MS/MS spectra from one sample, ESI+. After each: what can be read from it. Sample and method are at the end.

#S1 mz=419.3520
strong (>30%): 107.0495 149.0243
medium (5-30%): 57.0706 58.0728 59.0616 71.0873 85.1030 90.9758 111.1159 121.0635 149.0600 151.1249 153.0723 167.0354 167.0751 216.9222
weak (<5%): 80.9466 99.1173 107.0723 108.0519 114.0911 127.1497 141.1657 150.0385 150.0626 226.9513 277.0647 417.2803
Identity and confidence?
C27H47O3+; most likely C27H46O3 as [M+H]+. No structure assigned. A better scan would help confirm this. Estimated probability 0.92. Elutes at 1220 s.
Chance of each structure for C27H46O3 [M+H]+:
  octadecyl 3-(4-hydroxyphenyl)propanoate, CCCCCCCCCCCCCCCCCCOC(=O)CCc1ccc(O)cc1 30%
  3-(4-octadecoxyphenyl)propanoic acid, CCCCCCCCCCCCCCCCCCOc1ccc(CCC(=O)O)cc1 3%
  not listed 67%
Assigned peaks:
  57.0706: C4H9+
  99.1173: C7H15+
  107.0495: C7H7O+
  111.1159: C8H15+
  149.0600: C9H9O2+

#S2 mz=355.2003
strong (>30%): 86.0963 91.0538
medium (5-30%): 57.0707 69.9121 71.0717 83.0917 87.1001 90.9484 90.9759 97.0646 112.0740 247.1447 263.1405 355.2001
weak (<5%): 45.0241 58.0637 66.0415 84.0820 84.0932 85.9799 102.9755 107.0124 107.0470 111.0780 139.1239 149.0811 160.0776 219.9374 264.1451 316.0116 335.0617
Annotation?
Fragments with one fitting formula: 97.0646 C6H9O+, 91.0538 C7H7+, 86.0963 C5H12N+. Tentative formulas, best first: C21H27N2O3+ (score 0.47, explains 42%). Elutes at 1219 s.

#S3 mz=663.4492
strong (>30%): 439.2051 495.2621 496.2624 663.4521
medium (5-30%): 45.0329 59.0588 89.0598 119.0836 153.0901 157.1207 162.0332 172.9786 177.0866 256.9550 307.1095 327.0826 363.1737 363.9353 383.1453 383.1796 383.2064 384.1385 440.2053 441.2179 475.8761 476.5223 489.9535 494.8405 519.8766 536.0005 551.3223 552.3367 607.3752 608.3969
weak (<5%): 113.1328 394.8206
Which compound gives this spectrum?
The ion is C42H64O4P+. A better scan would help confirm this. Elutes at 1230 s.

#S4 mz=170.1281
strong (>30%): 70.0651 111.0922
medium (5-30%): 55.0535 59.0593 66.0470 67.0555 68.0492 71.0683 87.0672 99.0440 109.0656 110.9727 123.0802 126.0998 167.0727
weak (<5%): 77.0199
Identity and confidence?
C8H16N3O+; most likely C8H15N3O as [M+H]+. No structure assigned. Estimated probability 0.75. Elutes at 1199 s.
Chance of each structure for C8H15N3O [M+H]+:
  1-(3-amino-3,8-diazabicyclo[3.2.1]octan-8-yl)ethanone, CC(=O)N1C2CCC1CN(N)C2 25%
  N'-(5,5-dimethyl-3,4-dihydropyrrol-2-yl)acetohydrazide, CC(=O)NNC1=NC(C)(C)CC1 7%
  N-[(1-methylpiperidin-4-ylidene)amino]acetamide, CC(=O)NN=C1CCN(C)CC1 4%
  not listed 64%
Assigned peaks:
  55.0535: C4H7+ loss of C4H9N3O
  59.0593: C2H7N2+ loss of C6H9NO
  68.0492: C4H6N+ loss of C4H10N2O
  70.0651: C4H8N+ loss of C4H8N2O
  111.0922: C6H11N2+ loss of C2H5NO

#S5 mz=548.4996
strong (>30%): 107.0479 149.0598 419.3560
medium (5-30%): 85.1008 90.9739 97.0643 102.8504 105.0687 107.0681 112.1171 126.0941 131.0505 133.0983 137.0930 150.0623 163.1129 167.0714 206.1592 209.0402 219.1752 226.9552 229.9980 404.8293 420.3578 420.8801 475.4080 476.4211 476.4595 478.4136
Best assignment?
Best ion formula, uncertain: C35H66NO3+. A better scan would help confirm this. Estimated probability 0.66. Elutes at 1167 s.
Chance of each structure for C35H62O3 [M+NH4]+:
  Irganox 1076, CCCCCCCCCCCCCCCCCCOC(=O)CCc1cc(C(C)(C)C)c(O)c(C(C)(C)C)c1 20%
  3-(4-hydroxyphenyl)propyl hexacosanoate, CCCCCCCCCCCCCCCCCCCCCCCCCC(=O)OCCCc1ccc(O)cc1 6%
  hexacosyl 3-(4-hydroxyphenyl)propanoate, CCCCCCCCCCCCCCCCCCCCCCCCCCOC(=O)CCc1ccc(O)cc1 4%
  not listed 70%
Assigned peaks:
  85.1008: C6H13+
  97.0643: C6H9O+
  105.0687: C8H9+
  107.0479: C7H7O+
  149.0598: C9H9O2+

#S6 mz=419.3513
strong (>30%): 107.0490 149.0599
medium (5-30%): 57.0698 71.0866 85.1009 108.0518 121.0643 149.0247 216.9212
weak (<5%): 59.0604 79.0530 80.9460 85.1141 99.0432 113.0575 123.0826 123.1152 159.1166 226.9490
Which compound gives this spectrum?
C27H47O3+; most likely C27H46O3 as [M+H]+. No structure assigned. Likely class: Fatty Acyls. Estimated probability 0.95. Elutes at 1181 s.
Chance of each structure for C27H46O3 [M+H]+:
  octadecyl 3-(4-hydroxyphenyl)propanoate, CCCCCCCCCCCCCCCCCCOC(=O)CCc1ccc(O)cc1 29%
  not listed 71%
Assigned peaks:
  57.0698: C4H9+
  85.1009: C6H13+
  107.0490: C7H7O+
  121.0643: C8H9O+
  149.0599: C9H9O2+

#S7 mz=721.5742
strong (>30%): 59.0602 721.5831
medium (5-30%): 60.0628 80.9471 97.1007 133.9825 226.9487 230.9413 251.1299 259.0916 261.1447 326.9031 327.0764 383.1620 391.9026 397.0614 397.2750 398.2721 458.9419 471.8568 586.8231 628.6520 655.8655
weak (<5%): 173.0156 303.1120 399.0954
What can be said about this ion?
Fragments with one fitting formula: 97.1007 C7H13+, 59.0602 C2H7N2+. Elutes at 1171 s.

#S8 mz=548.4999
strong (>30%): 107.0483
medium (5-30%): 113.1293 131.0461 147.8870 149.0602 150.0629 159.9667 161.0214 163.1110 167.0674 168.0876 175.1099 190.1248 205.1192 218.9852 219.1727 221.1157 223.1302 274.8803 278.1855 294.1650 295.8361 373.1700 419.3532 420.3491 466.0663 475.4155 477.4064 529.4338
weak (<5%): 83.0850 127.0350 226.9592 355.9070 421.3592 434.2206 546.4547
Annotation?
Best ion formula, uncertain: C35H66NO3+. A better scan would help confirm this. Estimated probability 0.79. Elutes at 1193 s.
Chance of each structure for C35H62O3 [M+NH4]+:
  Irganox 1076, CCCCCCCCCCCCCCCCCCOC(=O)CCc1cc(C(C)(C)C)c(O)c(C(C)(C)C)c1 30%
  hexacosyl 3-(4-hydroxyphenyl)propanoate, CCCCCCCCCCCCCCCCCCCCCCCCCCOC(=O)CCc1ccc(O)cc1 15%
  not listed 55%
Assigned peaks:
  83.0850: C6H11+
  107.0483: C7H7O+
  149.0602: C9H9O2+
  163.1110: C11H15O+
  475.4155: C31H55O3+ loss of C4H11N

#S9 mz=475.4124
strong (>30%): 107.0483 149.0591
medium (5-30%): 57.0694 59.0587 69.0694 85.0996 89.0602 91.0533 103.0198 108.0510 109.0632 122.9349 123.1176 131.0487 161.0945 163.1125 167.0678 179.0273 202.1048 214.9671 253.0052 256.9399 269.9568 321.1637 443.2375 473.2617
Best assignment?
C31H55O3+; most likely C31H54O3 as [M+H]+. No structure assigned. Likely class: Fatty Acyls. Estimated probability 0.74. Elutes at 1164 s.
Chance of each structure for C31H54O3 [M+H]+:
  octadecyl 3-(3-tert-butyl-4-hydroxyphenyl)propanoate, CCCCCCCCCCCCCCCCCCOC(=O)CCc1ccc(O)c(C(C)(C)C)c1 39%
  tetradecyl 3-(3,5-ditert-butyl-4-hydroxyphenyl)propanoate, CCCCCCCCCCCCCCOC(=O)CCc1cc(C(C)(C)C)c(O)c(C(C)(C)C)c1 4%
  not listed 57%
Assigned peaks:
  57.0694: C4H9+
  69.0694: C5H9+
  91.0533: C7H7+
  107.0483: C7H7O+
  131.0487: C9H7O+
  149.0591: C9H9O2+

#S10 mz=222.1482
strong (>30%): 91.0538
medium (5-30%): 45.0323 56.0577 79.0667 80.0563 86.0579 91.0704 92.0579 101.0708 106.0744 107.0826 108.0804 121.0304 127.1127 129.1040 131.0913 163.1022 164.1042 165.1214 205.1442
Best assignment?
Best ion formula, uncertain: C13H20NO2+. Estimated probability 0.81. Elutes at 1171 s.
Assigned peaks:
  91.0538: C7H7+ loss of C6H13NO2
  108.0804: C7H10N+ loss of C6H10O2

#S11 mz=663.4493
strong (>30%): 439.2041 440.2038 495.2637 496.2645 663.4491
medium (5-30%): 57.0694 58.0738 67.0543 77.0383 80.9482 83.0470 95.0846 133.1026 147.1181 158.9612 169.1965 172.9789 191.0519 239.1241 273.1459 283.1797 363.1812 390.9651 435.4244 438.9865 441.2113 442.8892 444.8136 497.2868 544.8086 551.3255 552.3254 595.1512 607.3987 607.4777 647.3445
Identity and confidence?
C42H64O4P+; most likely C42H63O4P as [M+H]+. No structure assigned. A better scan would help confirm this. Estimated probability 0.76. Elutes at 1191 s.
Chance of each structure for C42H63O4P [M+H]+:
  Tris(2,4-di-tert-butylphenyl)phosphate, CC(C)(C)c1ccc(OP(=O)(Oc2ccc(C(C)(C)C)cc2C(C)(C)C)Oc2ccc(C(C)(C)C)cc2C(C)(C)C)c(C(C)(C)C)c1 38%
  tris(2,6-ditert-butylphenyl) phosphate, CC(C)(C)c1cccc(C(C)(C)C)c1OP(=O)(Oc1c(C(C)(C)C)cccc1C(C)(C)C)Oc1c(C(C)(C)C)cccc1C(C)(C)C 12%
  tris(2,5-ditert-butylphenyl) phosphate, CC(C)(C)c1ccc(C(C)(C)C)c(OP(=O)(Oc2cc(C(C)(C)C)ccc2C(C)(C)C)Oc2cc(C(C)(C)C)ccc2C(C)(C)C)c1 4%
  tris(2,3-ditert-butylphenyl) phosphate, CC(C)(C)c1cccc(OP(=O)(Oc2cccc(C(C)(C)C)c2C(C)(C)C)Oc2cccc(C(C)(C)C)c2C(C)(C)C)c1C(C)(C)C 4%
  not listed 42%
Assigned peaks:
  57.0694: C4H9+
  67.0543: C5H7+
  77.0383: C6H5+
  95.0846: C7H11+
  439.2041: C26H32O4P+
  495.2637: C30H40O4P+ loss of C12H24
  551.3255: C34H48O4P+ loss of C8H16
  663.4491: precursor

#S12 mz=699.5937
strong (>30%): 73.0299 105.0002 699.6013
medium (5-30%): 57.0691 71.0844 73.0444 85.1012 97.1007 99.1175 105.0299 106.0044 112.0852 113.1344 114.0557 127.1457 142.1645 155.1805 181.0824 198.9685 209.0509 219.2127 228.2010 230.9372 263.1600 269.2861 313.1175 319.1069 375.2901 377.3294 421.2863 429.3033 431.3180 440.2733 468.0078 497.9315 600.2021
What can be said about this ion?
C42H83O5S+; most likely C42H82O5S as [M+H]+. No structure assigned. A better scan would help confirm this. Estimated probability 0.82. Elutes at 1170 s.
Chance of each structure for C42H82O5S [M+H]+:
  octadecyl 3-(3-octadecoxy-3-oxopropyl)sulfinylpropanoate, CCCCCCCCCCCCCCCCCCOC(=O)CCS(=O)CCC(=O)OCCCCCCCCCCCCCCCCCC 30%
  CC(C)CCCCCCCCCCCCCCCOC(=O)CC[S+]([O-])CCC(=O)OCCCCCCCCCCCCCCCC(C)C (in silico) 3%
  not listed 67%
Assigned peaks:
  57.0691: C4H9+
  71.0844: C5H11+
  85.1012: C6H13+
  97.1007: C7H13+
  99.1175: C7H15+
  105.0002: C3H5O2S+
  375.2901: C24H39O3+
  429.3033: C24H45O4S+
  431.3180: C24H47O4S+
  699.6013: precursor

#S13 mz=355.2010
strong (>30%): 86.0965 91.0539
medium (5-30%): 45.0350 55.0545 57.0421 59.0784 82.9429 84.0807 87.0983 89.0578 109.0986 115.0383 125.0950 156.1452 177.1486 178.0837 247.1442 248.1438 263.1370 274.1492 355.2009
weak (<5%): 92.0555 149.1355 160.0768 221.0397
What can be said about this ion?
Best ion formula, uncertain: C21H27N2O3+. A better scan would help confirm this. Estimated probability 0.74. Elutes at 1192 s.
Assigned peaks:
  55.0545: C4H7+
  84.0807: C5H10N+
  86.0965: C5H12N+
  91.0539: C7H7+
  115.0383: C5H7O3+
  125.0950: C8H13O+
  177.1486: C9H21O3+ loss of C12H6N2
  247.1442: C14H19N2O2+ loss of C7H8O
  248.1438: C18H18N+ loss of C3H9NO3
  355.2009: precursor

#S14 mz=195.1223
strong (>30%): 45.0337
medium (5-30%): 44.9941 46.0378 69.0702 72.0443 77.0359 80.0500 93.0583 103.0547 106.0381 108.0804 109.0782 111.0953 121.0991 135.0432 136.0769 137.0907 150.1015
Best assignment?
Best ion formula, uncertain: C8H19O5+. Estimated probability 0.52. Elutes at 1160 s.
Assigned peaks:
  45.0337: C2H5O+ loss of C6H14O4
  69.0702: C5H9+ loss of C3H10O5

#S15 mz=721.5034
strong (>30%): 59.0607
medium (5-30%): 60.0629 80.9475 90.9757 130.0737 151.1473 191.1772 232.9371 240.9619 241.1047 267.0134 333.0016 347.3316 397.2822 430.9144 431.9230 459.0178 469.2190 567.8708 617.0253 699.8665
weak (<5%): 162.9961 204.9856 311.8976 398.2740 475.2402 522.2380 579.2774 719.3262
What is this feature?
Fragments with one fitting formula: 151.1473 C11H19+, 59.0607 C2H7N2+. Elutes at 1166 s.

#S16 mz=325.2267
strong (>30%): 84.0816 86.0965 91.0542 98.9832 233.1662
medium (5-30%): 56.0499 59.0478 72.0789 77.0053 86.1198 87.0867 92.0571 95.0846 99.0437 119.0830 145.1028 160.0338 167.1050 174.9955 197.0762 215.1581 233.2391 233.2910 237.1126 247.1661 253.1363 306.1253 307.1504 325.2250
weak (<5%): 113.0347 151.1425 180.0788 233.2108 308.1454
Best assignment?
The ion is C21H29N2O+. A better scan would help confirm this. Estimated probability 0.98. Elutes at 1221 s.
Assigned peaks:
  56.0499: C3H6N+
  84.0816: C5H10N+
  86.0965: C5H12N+
  91.0542: C7H7+
  95.0846: C7H11+
  325.2250: precursor

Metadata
Species: Nepenthes x ventrata
Acquired on: Bruker Daltonics maXis series
Study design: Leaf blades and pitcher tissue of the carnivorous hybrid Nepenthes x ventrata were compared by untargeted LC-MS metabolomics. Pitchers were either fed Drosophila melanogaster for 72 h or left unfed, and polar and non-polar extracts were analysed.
Treatment: fed Drosophila melanogaster
Extract: non-polar (MTBE)
Time: 72 h
Method: diluted 1:10 injection, positive mode
Material: pitcher tissue
Data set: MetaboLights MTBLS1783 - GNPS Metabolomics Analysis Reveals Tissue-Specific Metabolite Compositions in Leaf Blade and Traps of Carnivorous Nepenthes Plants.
